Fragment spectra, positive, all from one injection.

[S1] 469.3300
469.3307	999	C28H46NaO4+ (precursor)
409.3103	369
95.0856	255	C7H11+
81.0701	214	C6H9+
109.1013	161	C8H13+
121.1012	124
83.0857	115	C6H11+
451.3177	110	C28H44NaO3+ (loss of H2O)
99.0441	105	C5H7O2+
123.1168	101	C9H15+
Annotation?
Ion C28H46NaO4+, likely [M+Na]+ of C28H46O4; structure open. (p = 0.77). Elutes at 347 s.

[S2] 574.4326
313.2729	999	C19H37O3+
283.1535	537	C15H23O5+
539.3939	512	C31H55O7+ (loss of H2O + NH3)
227.1278	440	C12H19O4+
163.1118	377	C11H15O+
301.1639	365	C15H25O6+
191.1066	359	C12H15O2+
181.1223	358	C11H17O2+
245.1382	219	C12H21O5+
95.0855	212	C7H11+
What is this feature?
Ion formula probably C31H60NO8+. Elutes at 345 s.

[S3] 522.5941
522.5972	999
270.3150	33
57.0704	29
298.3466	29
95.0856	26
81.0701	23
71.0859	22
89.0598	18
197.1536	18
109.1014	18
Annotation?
Ion formula probably C36H76N+. A better scan would help confirm this. Elutes at 348 s.

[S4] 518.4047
227.1280	999	C12H19O4+
483.3682	687	C28H51O6+ (loss of H2O + NH3)
313.2732	610	C19H37O3+
245.1384	526	C12H21O5+
125.0961	478
189.1122	423	C9H17O4+
97.1013	339	C7H13+
83.0857	151	C6H11+
57.0704	149	C4H9+
71.0859	147	C5H11+
What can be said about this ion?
Ion formula probably C28H56NO7+. Elutes at 348 s.

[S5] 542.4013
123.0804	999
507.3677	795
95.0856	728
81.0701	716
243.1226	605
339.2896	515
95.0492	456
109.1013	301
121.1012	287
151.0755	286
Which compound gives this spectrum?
Low-mass fragments fit 109.1013 C8H13+, 95.0856 C7H11+, 81.0701 C6H9+. Elutes at 347 s.

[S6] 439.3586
439.3587	999	C30H47O2+ (precursor)
409.3469	259	C29H45O+ (loss of CH2O)
421.3492	240	C30H45O+ (loss of H2O)
95.0856	159	C7H11+
259.2055	128	C18H27O+ (loss of C12H20O)
109.1013	100	C8H13+
81.0701	90	C6H9+
121.1012	85
107.0856	67	C8H11+
385.3101	65	C26H41O2+ (loss of C4H6)
What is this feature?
Ion formula probably C30H47O2+. A better scan would help confirm this. (p = 0.81). Elutes at 343 s.

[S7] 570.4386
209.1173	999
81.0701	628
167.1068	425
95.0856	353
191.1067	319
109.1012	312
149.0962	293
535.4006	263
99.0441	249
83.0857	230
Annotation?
Neutral losses: H2O + NH3 to 535.4006. Low-mass fragments fit 109.1012 C8H13+, 95.0856 C7H11+, 83.0857 C6H11+, 81.0701 C6H9+. Formula candidates: C32H60NO7+, score 0.30. Elutes at 344 s.

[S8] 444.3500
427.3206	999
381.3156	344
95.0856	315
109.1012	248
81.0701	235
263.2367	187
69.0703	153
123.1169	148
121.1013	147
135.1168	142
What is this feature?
Low-mass fragments fit 135.1168 C10H15+, 123.1169 C9H15+, 109.1012 C8H13+, 95.0856 C7H11+, 81.0701 C6H9+, 69.0703 C5H9+. Elutes at 343 s.

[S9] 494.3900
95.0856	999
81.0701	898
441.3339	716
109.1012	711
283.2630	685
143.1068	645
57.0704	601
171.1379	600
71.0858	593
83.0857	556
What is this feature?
Low-mass fragments fit 109.1012 C8H13+, 95.0856 C7H11+, 83.0857 C6H11+, 81.0701 C6H9+, 71.0858 C5H11+, 57.0704 C4H9+. Elutes at 349 s.

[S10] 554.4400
89.0598	999
73.0287	635	C3H5O2+
99.0441	536	C5H7O2+
81.0701	471	C6H9+
57.0704	435	C4H9+
71.0859	434	C5H11+
133.0859	396
95.0856	360	C7H11+
85.1014	310	C6H13+
211.1328	285	C12H19O3+
Best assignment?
Ion C32H60NO6+, likely [M+NH4]+ of C32H56O6; structure open. A better scan would help confirm this. (p = 0.75). Elutes at 343 s.

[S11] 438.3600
385.3103	999	C26H41O2+ (loss of 2 H2O + NH3)
375.3261	981	C25H43O2+ (loss of CH5NO2)
403.3207	676	C26H43O3+ (loss of H2O + NH3)
95.0856	366	C7H11+
235.1693	301	C15H23O2+
109.1013	270	C8H13+
99.0441	268	C5H7O2+
81.0701	267	C6H9+
421.3399	253
69.0702	232	C5H9+
Best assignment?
Ion C26H48NO4+, likely [M+NH4]+ of C26H44O4; structure open. A better scan would help confirm this. (p = 0.83). Elutes at 345 s.

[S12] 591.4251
411.3624	999	C29H47O+ (loss of C6H12O6)
81.0701	154	C6H9+
412.3659	116
429.3730	50	C29H49O2+ (loss of C6H10O5)
95.0856	46	C7H11+
109.1012	35
157.1013	29
107.0492	29
107.0856	27
71.0859	25
What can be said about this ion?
[M+H]+ of C35H58O7; a weak lead is CCC(CCC(C)C1CCC2C3C(=O)C=C4CC(OC5OC(CO)C(O)C(O)C5O)CCC4(C)C3CCC12C)C(C)C or something close to it. Class: Steroids and steroid derivatives. (p = 0.67). Elutes at 343 s.
Possible structures for C35H58O7 [M+H]+ (probability): CCC(CCC(C)C1CCC2C3C(=O)C=C4CC(OC5OC(CO)C(O)C(O)C5O)CCC4(C)C3CCC12C)C(C)C 0.67 | not listed 0.33

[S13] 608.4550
87.0442	999	C4H7O2+
429.3733	884	C29H49O2+ (loss of C6H13NO5)
95.0856	621	C7H11+
81.0701	605	C6H9+
99.0442	599	C5H7O2+
59.0497	537	C3H7O+
109.1014	493	C8H13+
89.0597	423
93.0700	418	C7H9+
183.1018	410	C10H15O3+
Which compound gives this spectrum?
Ion C35H62NO7+, likely [M+NH4]+ of C35H58O7; structure open. Class: Steroids and steroid derivatives. A better scan would help confirm this. (p = 0.89). Elutes at 350 s.

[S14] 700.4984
227.1279	999	C12H19O4+
99.0441	629	C5H7O2+
125.0961	623
97.1012	530	C7H13+
189.1121	522	C9H17O4+
83.0857	507	C6H11+
95.0856	500	C7H11+
213.1120	476	C11H17O4+
81.0701	452	C6H9+
199.1692	434	C12H23O2+
Identity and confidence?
Ion formula probably C38H70NO10+. Elutes at 352 s.

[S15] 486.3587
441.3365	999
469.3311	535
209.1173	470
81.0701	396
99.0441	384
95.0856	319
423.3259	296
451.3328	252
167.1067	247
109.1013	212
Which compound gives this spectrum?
Neutral losses: NH3 to 469.3311, CH3NO to 441.3365. Formula candidates: C30H48NO4+, score 0.90. Under C30H48NO4+: peaks explained: 469.3311 C30H45O4+, 441.3365 C29H45O3+, 423.3259 C29H43O2+, 209.1173 C12H17O3+, 167.1067 C10H15O2+, 109.1013 C8H13+, 99.0441 C5H7O2+, 95.0856 C7H11+, 81.0701 C6H9+. Elutes at 347 s.

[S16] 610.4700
183.1017	999	C10H15O3+
195.1016	765	C11H15O3+
167.1068	556	C10H15O2+
95.0856	504	C7H11+
81.0701	442	C6H9+
151.1118	440	C10H15O+
295.1895	436	C17H27O4+
165.0912	363	C10H13O2+
109.1013	356	C8H13+
153.0911	344	C9H13O2+
Which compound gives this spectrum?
Ion formula probably C35H64NO7+. (p = 0.54). Elutes at 349 s.
Possible structures for C35H60O7 [M+NH4]+ (probability): CCCCCCCCCCCCC(O)C1CCC(C(O)CCCCC(=O)CC2CCCC(CC3=CC(C)OC3=O)O2)O1 0.20 | CCCCCCCCC(O)C1CCC(C2CCC(C(O)CCCCC(=O)CCCCCCCC3=CC(C)OC3=O)O2)O1 0.05 | not listed 0.75

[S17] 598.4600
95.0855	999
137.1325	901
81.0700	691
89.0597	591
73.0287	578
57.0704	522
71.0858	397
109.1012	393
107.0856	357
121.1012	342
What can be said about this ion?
Low-mass fragments fit 137.1325 C10H17+, 109.1012 C8H13+, 107.0856 C8H11+, 95.0855 C7H11+, 89.0597 C4H9O2+, 81.0700 C6H9+, 73.0287 C3H5O2+, 71.0858 C5H11+, 57.0704 C4H9+. Elutes at 345 s.

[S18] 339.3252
57.0704	999	C4H9+
71.0859	778	C5H11+
83.0857	653	C6H11+
69.0702	626	C5H9+
95.0856	606	C7H11+
81.0701	572	C6H9+
97.1012	563	C7H13+
85.1013	471	C6H13+
135.1168	455	C10H15+
109.1013	454	C8H13+
What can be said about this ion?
[M+H-H2O]+ of C22H44O3; a weak lead is 8-hydroxydocosanoic acid, CCCCCCCCCCCCCCC(O)CCCCCCC(=O)O or something close to it. Class: Fatty Acyls. (p = 0.51). Elutes at 346 s.

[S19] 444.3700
95.0492	999	C6H7O+
111.0805	454	C7H11O+
153.0912	446	C9H13O2+
113.0598	100	C6H9O2+
93.0700	70	C7H9+
135.0805	69
427.3591	65
95.0856	53	C7H11+
81.0701	45	C6H9+
109.1014	44	C8H13+
What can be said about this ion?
Ion formula probably C25H50NO5+. (p = 0.69). Elutes at 350 s.

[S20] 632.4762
313.2731	999	C19H37O3+
95.0856	739	C7H11+
125.0963	736
81.0701	734	C6H9+
143.0703	732	C7H11O3+
69.0703	703	C5H9+
341.1959	680	C18H29O6+
83.0857	657	C6H11+
97.1013	644	C7H13+
57.0704	634	C4H9+
Best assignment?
Ion formula probably C34H66NO9+. Elutes at 352 s.

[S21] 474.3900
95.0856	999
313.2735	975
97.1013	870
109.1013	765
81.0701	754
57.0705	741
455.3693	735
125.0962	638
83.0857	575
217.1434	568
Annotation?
Low-mass fragments fit 109.1013 C8H13+, 97.1013 C7H13+, 95.0856 C7H11+, 83.0857 C6H11+, 81.0701 C6H9+, 57.0705 C4H9+. Formula candidates: C25H52N3O5+, score 0.17. Elutes at 350 s.

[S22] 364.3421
89.0598	999
151.0966	851	C6H15O4+
133.0860	172
57.0704	169	C4H9+
71.0859	165	C5H11+
85.1014	107	C6H13+
107.0703	64	C4H11O3+
95.0856	53	C7H11+
347.3201	38
97.1013	35
Annotation?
[M+NH4]+ of C20H42O4; a weak lead is 2-[2-(2-tetradecoxyethoxy)ethoxy]ethanol, CCCCCCCCCCCCCCOCCOCCOCCO or something close to it. Class: Organooxygen compounds. (p = 0.59). Elutes at 343 s.
Possible structures for C20H42O4 [M+NH4]+ (probability): 2-[2-(2-tetradecoxyethoxy)ethoxy]ethanol, CCCCCCCCCCCCCCOCCOCCOCCO 0.59 | not listed 0.41

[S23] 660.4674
227.1280	999	C12H19O4+
125.0961	407
199.0965	375	C10H15O4+
213.1121	355	C11H17O4+
143.0704	338	C7H11O3+
189.1121	333	C9H17O4+
387.2018	333	C19H31O8+
309.2784	327	C20H37O2+
83.0857	322	C6H11+
369.1907	319
Annotation?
Ion formula probably C35H66NO10+. Elutes at 349 s.

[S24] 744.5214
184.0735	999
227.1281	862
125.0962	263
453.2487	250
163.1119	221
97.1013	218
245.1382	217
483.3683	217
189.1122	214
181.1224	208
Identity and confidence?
Low-mass fragments fit 97.1013 C7H13+. Formula candidates: C40H75NO9P+, score 0.11; C47H70NO6+, score 0.08. Elutes at 352 s.

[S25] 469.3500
95.0856	999	C7H11+
81.0701	742	C6H9+
83.0857	634	C6H11+
109.1013	558	C8H13+
409.3098	469
121.1012	455
57.0704	404	C4H9+
69.0702	394	C5H9+
107.0856	338	C8H11+
97.1013	327	C7H13+
Annotation?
Ion formula probably C27H49O6+. A better scan would help confirm this. (p = 0.80). Elutes at 346 s.

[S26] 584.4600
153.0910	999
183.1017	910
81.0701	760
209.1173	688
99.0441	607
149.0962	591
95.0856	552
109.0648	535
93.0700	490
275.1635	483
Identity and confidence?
Low-mass fragments fit 95.0856 C7H11+, 93.0700 C7H9+, 81.0701 C6H9+. Elutes at 352 s.

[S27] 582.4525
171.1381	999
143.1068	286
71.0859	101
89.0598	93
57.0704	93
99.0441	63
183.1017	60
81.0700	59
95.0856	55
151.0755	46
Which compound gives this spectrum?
Formula candidates: C37H60NO4+, score 0.63. Under C37H60NO4+: fragments: 183.1017 C10H15O3+, 171.1381 C10H19O2+, 151.0755 C9H11O2+, 143.1068 C8H15O2+, 99.0441 C5H7O2+, 95.0856 C7H11+, 81.0700 C6H9+, 71.0859 C5H11+, 57.0704 C4H9+. Elutes at 344 s.

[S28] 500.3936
209.1174	999	C12H17O3+
81.0701	638	C6H9+
167.1068	473	C10H15O2+
191.1067	353	C12H15O2+
101.0598	252	C5H9O2+
149.0962	210	C10H13O+
227.1280	193	C12H19O4+
465.3576	189	C28H49O5+ (loss of H2O + NH3)
163.1119	183	C11H15O+
129.0546	135	C6H9O3+
Best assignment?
Ion formula probably C28H54NO6+. A better scan would help confirm this. (p = 0.79). Elutes at 351 s.

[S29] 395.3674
395.3676	999	C29H47+ (precursor)
81.0701	931	C6H9+
95.0856	822	C7H11+
145.1013	685	C11H13+
159.1171	614	C12H15+
133.1012	545
57.0704	499	C4H9+
109.1013	497	C8H13+
71.0859	470	C5H11+
69.0702	432	C5H9+
Annotation?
Ion C29H47+, likely [M+H-2H2O]+ of C29H50O2; structure open. Class: Steroids and steroid derivatives. (p = 0.85). Elutes at 344 s.

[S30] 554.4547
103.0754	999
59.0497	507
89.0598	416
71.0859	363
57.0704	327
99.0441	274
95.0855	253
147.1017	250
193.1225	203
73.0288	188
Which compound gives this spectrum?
Low-mass fragments fit 95.0855 C7H11+, 89.0598 C4H9O2+, 73.0288 C3H5O2+, 71.0859 C5H11+, 59.0497 C3H7O+, 57.0704 C4H9+. Elutes at 353 s.

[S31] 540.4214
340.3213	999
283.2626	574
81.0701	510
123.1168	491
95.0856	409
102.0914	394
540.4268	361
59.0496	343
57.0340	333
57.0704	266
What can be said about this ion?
Low-mass fragments fit 123.1168 C9H15+, 95.0856 C7H11+, 81.0701 C6H9+, 59.0496 C3H7O+, 57.0704 C4H9+, 57.0340 C3H5O+. Elutes at 353 s.

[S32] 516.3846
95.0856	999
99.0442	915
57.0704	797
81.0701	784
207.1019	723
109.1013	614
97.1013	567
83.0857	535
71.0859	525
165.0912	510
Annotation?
Low-mass fragments fit 109.1013 C8H13+, 97.1013 C7H13+, 95.0856 C7H11+, 83.0857 C6H11+, 81.0701 C6H9+, 71.0859 C5H11+, 57.0704 C4H9+. Formula candidates: C35H50NO2+, score 0.46. Elutes at 351 s.

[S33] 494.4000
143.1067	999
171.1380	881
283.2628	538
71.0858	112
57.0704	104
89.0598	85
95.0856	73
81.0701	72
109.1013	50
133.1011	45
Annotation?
Formula candidates: C33H52NO2+, score 0.78. Under C33H52NO2+: assigned ions: 283.2628 C18H35O2+, 171.1380 C10H19O2+, 143.1067 C8H15O2+, 109.1013 C8H13+, 95.0856 C7H11+, 81.0701 C6H9+, 71.0858 C5H11+, 57.0704 C4H9+. Elutes at 346 s.

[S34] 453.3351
453.3365	999	C28H46NaO3+ (precursor)
407.3312	310	C27H44NaO+ (loss of CH2O2)
95.0856	112	C7H11+
121.1012	96
435.3250	66	C28H44NaO2+ (loss of H2O)
81.0700	59	C6H9+
109.1012	52	C8H13+
340.2762	42	C24H36O+•
135.1168	39	C10H15+
408.3349	39
Which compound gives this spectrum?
Ion formula probably C28H46NaO3+. This ion alone may not settle the call. (p = 0.86). Elutes at 346 s.

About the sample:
Organism or sample type: Homo sapiens
Mass spectrometer: Q Exactive
Extract: ethanol-water (9:1)
Clinical group: healthy
Method: C18 positive ESI, Q Exactive
Material: oral cavity
Study: Amerindians UrbanizationGradient
Accession: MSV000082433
